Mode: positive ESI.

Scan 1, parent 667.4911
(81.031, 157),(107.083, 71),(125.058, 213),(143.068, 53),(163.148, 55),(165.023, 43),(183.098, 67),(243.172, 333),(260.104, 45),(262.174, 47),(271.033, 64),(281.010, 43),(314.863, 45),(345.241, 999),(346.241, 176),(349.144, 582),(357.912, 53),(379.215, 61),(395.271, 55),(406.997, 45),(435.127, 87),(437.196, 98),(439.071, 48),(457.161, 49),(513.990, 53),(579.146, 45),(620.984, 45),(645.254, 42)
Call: Best ion formula, uncertain: C40H68NaO6+. (p = 0.57). RT 6.1 min.
Peaks: m/z 243.172 C15H24NaO+; m/z 183.098 C8H16NaO3+; m/z 163.148 C12H19+; m/z 143.068 C5H12NaO3+; m/z 125.058 C5H10NaO2+; m/z 81.031 C3H6NaO+

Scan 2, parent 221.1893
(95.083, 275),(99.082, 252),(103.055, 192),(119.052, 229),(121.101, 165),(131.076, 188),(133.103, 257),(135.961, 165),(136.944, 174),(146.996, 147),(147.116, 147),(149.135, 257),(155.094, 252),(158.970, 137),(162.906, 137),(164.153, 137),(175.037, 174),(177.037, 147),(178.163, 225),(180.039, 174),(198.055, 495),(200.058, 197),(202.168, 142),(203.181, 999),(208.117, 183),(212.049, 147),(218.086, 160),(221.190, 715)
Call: Composition C15H25O+; not identified further. A better scan would help confirm this. Some main peaks are unassigned, so the spectrum may be mixed. RT 6.3 min.

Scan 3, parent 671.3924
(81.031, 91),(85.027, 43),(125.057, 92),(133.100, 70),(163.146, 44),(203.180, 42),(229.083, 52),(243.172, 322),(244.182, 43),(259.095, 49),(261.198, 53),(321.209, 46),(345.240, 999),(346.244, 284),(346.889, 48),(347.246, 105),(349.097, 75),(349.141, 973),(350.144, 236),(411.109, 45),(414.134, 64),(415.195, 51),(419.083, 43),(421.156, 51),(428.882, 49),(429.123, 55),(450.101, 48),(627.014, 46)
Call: Tentatively COc1ccc(C23CCC(CN(C(=O)C4CCC(OC(=O)N5CC(O)C5)CC4)c4nccc(-c5cnn(C(C)C)c5)n4)(CC2)CC3)cc1C or a related isomer (C38H50N6O5, [M+H]+). A better scan would help confirm this. (p = 0.51). RT 6.1 min.
Peaks: m/z 414.134 C25H20NO5+; m/z 349.141 C18H17N6O2+; m/z 349.097 C23H13N2O2+; m/z 345.240 C18H29N6O+; m/z 259.095 C15H15O4+; m/z 243.172 C15H21N3+•; m/z 203.180 C15H23+

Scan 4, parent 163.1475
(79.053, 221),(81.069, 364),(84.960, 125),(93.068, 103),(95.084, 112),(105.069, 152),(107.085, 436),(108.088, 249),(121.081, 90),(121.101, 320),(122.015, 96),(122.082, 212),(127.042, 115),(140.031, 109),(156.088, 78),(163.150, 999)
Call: Ranked ion formulas (unconfirmed): C12H19+ (score 0.25, explains 29%). Precursor loses C3H6 to 121.101, C4H8 to 107.085, C5H8 to 95.084. Low-mass fragments fit 121.101 C9H13+, 107.085 C8H11+, 81.069 C6H9+. RT 6.1 min.

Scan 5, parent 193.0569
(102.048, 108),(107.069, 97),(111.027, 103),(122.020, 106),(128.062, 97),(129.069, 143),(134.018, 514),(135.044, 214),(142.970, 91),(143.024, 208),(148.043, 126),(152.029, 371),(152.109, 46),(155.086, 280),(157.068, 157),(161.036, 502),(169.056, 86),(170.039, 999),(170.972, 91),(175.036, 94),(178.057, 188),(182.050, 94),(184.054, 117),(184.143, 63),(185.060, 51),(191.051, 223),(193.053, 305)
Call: Likely calcium adduct ion: CaC6H17O2S+. (p = 0.60). RT 6.1 min.

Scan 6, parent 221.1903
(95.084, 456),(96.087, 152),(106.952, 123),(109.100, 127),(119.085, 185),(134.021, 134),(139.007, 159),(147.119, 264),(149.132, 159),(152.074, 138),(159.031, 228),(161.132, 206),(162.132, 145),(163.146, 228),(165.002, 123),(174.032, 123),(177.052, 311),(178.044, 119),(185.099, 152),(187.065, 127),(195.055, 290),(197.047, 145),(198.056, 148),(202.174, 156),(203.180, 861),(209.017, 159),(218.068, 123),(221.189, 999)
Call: Composition C15H25O+; not identified further. Some main peaks are unassigned, so the spectrum may be mixed. RT 6.3 min.

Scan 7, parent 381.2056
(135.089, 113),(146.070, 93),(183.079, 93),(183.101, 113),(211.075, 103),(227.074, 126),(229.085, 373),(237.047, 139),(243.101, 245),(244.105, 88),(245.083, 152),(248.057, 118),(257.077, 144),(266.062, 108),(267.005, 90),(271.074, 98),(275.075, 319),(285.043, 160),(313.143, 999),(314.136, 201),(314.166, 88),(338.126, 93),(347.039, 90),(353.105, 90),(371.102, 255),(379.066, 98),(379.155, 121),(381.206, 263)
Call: Best ion formula, uncertain: C24H29O4+. RT 6.1 min.

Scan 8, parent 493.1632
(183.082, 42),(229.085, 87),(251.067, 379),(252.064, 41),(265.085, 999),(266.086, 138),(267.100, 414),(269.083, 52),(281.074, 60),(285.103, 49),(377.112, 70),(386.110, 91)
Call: C29H26NaO6+; most likely C29H26O6 as [M+Na]+. No structure assigned. (p = 0.76). RT 6.2 min.
Peaks: m/z 267.100 C17H15O3+; m/z 251.067 C14H12NaO3+; m/z 229.085 C14H13O3+

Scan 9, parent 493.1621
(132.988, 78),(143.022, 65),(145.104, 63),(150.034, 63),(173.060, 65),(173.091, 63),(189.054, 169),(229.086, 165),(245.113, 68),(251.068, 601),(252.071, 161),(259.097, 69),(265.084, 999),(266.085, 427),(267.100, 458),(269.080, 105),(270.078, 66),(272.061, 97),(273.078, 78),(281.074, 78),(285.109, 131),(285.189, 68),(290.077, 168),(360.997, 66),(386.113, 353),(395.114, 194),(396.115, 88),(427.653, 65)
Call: C29H26NaO6+; most likely C29H26O6 as [M+Na]+. No structure assigned. A better scan would help confirm this. (p = 0.74). RT 6.1 min.
Peaks: m/z 285.109 C15H18NaO4+; m/z 269.080 C16H13O4+; m/z 267.100 C15H16NaO3+; m/z 259.097 C15H15O4+; m/z 251.068 C14H12NaO3+; m/z 245.113 C13H18NaO3+; m/z 229.086 C14H13O3+; m/z 189.054 C11H9O3+; m/z 173.060 C11H9O2+

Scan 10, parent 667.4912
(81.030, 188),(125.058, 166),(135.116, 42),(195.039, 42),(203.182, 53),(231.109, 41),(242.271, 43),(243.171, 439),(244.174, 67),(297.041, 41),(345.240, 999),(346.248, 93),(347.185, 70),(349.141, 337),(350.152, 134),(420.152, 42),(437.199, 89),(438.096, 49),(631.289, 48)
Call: Best ion formula, uncertain: C40H68NaO6+. A better scan would help confirm this. (p = 0.73). RT 6.2 min.
Peaks: m/z 347.185 C20H27O5+; m/z 345.240 C20H34NaO3+; m/z 243.171 C15H24NaO+; m/z 135.116 C10H15+; m/z 125.058 C5H10NaO2+; m/z 81.030 C3H6NaO+

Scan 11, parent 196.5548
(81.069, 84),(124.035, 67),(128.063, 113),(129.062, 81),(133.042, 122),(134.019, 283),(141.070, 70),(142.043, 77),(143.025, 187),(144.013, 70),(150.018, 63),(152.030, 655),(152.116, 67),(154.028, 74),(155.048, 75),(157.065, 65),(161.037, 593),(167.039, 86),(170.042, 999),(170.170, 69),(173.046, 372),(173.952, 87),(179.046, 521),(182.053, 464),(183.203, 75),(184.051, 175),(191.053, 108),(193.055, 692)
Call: Unknown. RT 6.2 min.

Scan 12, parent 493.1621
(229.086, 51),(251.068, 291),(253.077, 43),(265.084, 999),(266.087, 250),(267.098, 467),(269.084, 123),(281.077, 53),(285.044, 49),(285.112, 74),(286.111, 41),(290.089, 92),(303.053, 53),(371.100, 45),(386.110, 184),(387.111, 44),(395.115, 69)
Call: C29H26NaO6+; most likely C29H26O6 as [M+Na]+. No structure assigned. A better scan would help confirm this. (p = 0.76). RT 6.3 min.
Peaks: m/z 285.112 C17H17O4+; m/z 281.077 C15H14NaO4+; m/z 267.098 C15H16NaO3+; m/z 265.084 C15H14NaO3+; m/z 251.068 C14H12NaO3+; m/z 229.086 C14H13O3+

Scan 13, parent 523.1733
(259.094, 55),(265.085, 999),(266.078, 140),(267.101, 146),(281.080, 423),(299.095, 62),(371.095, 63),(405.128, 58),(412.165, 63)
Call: Best ion formula, uncertain: C30H28NaO7+. A better scan would help confirm this. (p = 0.78). RT 6.1 min.
Peaks: m/z 405.128 C22H22NaO6+; m/z 281.080 C17H13O4+; m/z 267.101 C17H15O3+; m/z 266.078 C13H14O6+•; m/z 265.085 C17H13O3+; m/z 259.094 C13H16NaO4+

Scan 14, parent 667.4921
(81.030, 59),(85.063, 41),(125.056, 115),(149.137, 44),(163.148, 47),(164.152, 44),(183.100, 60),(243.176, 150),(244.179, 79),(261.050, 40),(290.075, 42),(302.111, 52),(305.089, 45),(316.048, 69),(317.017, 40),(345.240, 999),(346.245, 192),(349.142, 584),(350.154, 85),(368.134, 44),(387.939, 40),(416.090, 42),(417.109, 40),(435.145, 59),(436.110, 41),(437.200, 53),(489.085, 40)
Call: Best ion formula, uncertain: C40H68NaO6+. A better scan would help confirm this. (p = 0.73). RT 6.1 min.
Peaks: m/z 183.100 C8H16NaO3+; m/z 163.148 C12H19+; m/z 125.056 C5H10NaO2+

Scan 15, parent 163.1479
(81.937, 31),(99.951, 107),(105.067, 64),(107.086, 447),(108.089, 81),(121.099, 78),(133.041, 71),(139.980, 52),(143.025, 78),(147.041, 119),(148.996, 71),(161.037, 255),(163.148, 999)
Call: Best ion formula, uncertain: C12H19+. RT 6.1 min.

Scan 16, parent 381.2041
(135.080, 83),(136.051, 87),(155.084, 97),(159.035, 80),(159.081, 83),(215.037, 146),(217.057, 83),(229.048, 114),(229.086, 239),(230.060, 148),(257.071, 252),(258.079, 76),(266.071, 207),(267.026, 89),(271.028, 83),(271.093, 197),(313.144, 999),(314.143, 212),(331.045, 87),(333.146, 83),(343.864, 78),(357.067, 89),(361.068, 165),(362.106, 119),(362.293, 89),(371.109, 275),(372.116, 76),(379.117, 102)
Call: Best ion formula, uncertain: C22H30NaO4+. RT 6.2 min.

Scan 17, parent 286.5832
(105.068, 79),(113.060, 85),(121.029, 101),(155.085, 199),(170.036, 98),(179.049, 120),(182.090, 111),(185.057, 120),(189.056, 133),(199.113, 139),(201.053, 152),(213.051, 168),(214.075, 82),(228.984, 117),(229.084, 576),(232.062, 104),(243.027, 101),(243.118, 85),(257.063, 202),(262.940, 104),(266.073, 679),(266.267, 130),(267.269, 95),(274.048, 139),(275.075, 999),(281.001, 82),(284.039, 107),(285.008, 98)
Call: No annotation. RT 6.3 min.

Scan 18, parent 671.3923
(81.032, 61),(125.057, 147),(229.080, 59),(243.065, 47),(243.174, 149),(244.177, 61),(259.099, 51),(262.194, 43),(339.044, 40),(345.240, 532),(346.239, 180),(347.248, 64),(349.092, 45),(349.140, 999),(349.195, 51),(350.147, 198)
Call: C38H51N6O5+; most likely C38H50N6O5 as [M+H]+. No structure assigned. A better scan would help confirm this. (p = 0.75). RT 6.1 min.
Peaks: m/z 350.147 C15H20N5O5+; m/z 349.195 C27H25+; m/z 349.140 C18H17N6O2+; m/z 349.092 C18H13N4O4+; m/z 347.248 C24H31N2+; m/z 346.239 C21H32NO3+; m/z 243.174 C17H23O+; m/z 243.065 C14H11O4+

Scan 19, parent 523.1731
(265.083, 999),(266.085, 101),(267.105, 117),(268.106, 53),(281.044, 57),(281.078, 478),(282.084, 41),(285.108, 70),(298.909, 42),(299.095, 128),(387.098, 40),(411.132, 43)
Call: Best ion formula, uncertain: C30H28NaO7+. A better scan would help confirm this. (p = 0.78). RT 6.1 min.
Peaks: m/z 387.098 C25H16NaO3+; m/z 285.108 C15H18NaO4+; m/z 281.078 C15H14NaO4+; m/z 281.044 C16H9O5+; m/z 265.083 C15H14NaO3+

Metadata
MS platform: maXis 4G
Sample metadata: method: maXis 4G LC-MS; run type: blank
Title: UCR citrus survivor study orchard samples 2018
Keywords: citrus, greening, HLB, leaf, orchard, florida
